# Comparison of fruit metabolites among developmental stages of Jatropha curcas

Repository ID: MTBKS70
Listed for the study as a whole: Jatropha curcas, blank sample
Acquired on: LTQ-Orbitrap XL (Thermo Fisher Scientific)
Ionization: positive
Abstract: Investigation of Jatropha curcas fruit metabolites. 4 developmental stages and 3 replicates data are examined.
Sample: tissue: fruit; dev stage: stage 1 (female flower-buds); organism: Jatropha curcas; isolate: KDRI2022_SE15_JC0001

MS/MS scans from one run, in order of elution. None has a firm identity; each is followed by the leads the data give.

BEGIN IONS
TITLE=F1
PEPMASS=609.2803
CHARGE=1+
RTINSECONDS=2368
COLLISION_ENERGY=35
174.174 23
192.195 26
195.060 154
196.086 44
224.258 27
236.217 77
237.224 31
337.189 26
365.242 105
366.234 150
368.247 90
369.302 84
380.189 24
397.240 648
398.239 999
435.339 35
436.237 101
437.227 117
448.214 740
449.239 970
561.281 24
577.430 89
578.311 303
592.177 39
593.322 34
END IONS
Tentative composition C33H41N2O9+. This scan alone may not settle the call.
Peaks: 195.060 C5H11N2O6+; 365.242 C20H33N2O4+; 437.227 C22H33N2O7+ (C11H8O2 lost); 448.214 C27H30NO5+ (C6H11NO4 lost)

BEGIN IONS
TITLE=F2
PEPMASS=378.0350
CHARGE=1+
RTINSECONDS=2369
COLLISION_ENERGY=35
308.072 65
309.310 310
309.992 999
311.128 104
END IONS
Reads as inorganic or metal-containing ion. This scan alone may not settle the call.

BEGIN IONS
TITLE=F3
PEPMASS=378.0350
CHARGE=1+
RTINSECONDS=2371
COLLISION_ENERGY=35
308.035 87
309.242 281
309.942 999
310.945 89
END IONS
Reads as inorganic or metal-containing ion.

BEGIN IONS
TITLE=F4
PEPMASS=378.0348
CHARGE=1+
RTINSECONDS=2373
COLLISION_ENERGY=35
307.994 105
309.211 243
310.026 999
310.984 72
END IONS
Reads as inorganic or metal-containing ion. This scan alone may not settle the call.

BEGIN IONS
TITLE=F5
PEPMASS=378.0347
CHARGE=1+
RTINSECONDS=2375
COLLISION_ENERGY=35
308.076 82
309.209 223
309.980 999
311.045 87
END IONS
Reads as inorganic or metal-containing ion. This scan alone may not settle the call.

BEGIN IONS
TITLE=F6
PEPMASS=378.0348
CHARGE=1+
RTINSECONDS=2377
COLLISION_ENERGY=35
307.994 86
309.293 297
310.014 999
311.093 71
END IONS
Reads as inorganic or metal-containing ion. This scan alone may not settle the call.

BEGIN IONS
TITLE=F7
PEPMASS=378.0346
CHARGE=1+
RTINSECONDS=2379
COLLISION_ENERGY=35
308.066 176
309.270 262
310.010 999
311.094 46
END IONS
Reads as inorganic or metal-containing ion. This scan alone may not settle the call.

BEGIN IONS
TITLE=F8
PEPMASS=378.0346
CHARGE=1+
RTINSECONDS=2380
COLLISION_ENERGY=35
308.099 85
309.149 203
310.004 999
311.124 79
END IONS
Reads as inorganic or metal-containing ion. This scan alone may not settle the call.

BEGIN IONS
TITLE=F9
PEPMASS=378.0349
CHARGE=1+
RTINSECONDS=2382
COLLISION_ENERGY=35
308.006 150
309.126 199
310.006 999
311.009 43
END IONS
Reads as inorganic or metal-containing ion. This scan alone may not settle the call.

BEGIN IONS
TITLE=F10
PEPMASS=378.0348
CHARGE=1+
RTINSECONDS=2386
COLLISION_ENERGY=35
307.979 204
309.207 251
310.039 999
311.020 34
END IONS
Reads as inorganic or metal-containing ion. This scan alone may not settle the call.

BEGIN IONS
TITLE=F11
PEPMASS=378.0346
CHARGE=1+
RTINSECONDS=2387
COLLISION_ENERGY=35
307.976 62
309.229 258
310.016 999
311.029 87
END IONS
Reads as inorganic or metal-containing ion. This scan alone may not settle the call.

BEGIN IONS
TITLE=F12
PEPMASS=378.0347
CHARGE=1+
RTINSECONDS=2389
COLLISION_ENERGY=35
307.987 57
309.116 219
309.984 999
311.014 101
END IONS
Reads as inorganic or metal-containing ion. This scan alone may not settle the call.

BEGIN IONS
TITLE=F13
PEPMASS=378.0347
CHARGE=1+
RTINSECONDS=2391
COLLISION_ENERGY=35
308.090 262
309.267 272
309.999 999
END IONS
Reads as inorganic or metal-containing ion. This scan alone may not settle the call.

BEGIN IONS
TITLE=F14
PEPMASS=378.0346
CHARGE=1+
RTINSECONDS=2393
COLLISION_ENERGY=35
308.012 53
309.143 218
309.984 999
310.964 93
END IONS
Reads as inorganic or metal-containing ion. This scan alone may not settle the call.

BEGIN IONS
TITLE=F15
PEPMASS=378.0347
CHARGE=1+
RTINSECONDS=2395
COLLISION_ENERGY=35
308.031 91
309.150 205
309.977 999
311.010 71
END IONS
Reads as inorganic or metal-containing ion. This scan alone may not settle the call.

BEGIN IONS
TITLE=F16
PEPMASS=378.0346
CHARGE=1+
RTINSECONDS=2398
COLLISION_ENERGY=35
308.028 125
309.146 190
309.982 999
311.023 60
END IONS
Reads as inorganic or metal-containing ion. This scan alone may not settle the call.

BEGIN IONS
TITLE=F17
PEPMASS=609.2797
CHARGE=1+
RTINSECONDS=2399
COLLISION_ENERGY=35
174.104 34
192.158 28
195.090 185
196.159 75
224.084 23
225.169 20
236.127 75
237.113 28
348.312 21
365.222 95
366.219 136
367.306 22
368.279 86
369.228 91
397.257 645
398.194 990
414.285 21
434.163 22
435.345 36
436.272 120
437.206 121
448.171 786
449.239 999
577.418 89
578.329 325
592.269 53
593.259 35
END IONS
Tentatively Reserpine, COC(=O)C1C2CC3c4[nH]c5cc(OC)ccc5c4CCN3CC2CC(OC(=O)c2cc(OC)c(OC)c(OC)c2)C1OC (C33H40N2O9, [M+H]+). This scan alone may not settle the call.
Peaks: 195.090 C13H11N2+; 236.127 C13H18NO3+; 365.222 C23H29N2O2+; 369.228 C20H33O6+; 437.206 C25H29N2O5+ (C8H12O4 lost)
Structure candidates for C33H40N2O9 [M+H]+, most likely first: Reserpine, COC(=O)C1C2CC3c4[nH]c5cc(OC)ccc5c4CCN3CC2CC(OC(=O)c2cc(OC)c(OC)c(OC)c2)C1OC (0.52); Methoserpidine, COC(=O)C1C2CC3c4[nH]c5ccc(OC)cc5c4CCN3CC2CC(OC(=O)c2cc(OC)c(OC)c(OC)c2)C1OC (0.06); not listed (0.42)

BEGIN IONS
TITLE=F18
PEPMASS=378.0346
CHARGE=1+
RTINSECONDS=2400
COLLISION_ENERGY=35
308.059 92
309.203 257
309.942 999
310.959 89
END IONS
Reads as inorganic or metal-containing ion. This scan alone may not settle the call.

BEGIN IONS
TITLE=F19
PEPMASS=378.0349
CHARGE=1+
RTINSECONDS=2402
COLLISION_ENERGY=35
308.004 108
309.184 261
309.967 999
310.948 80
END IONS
Reads as inorganic or metal-containing ion.
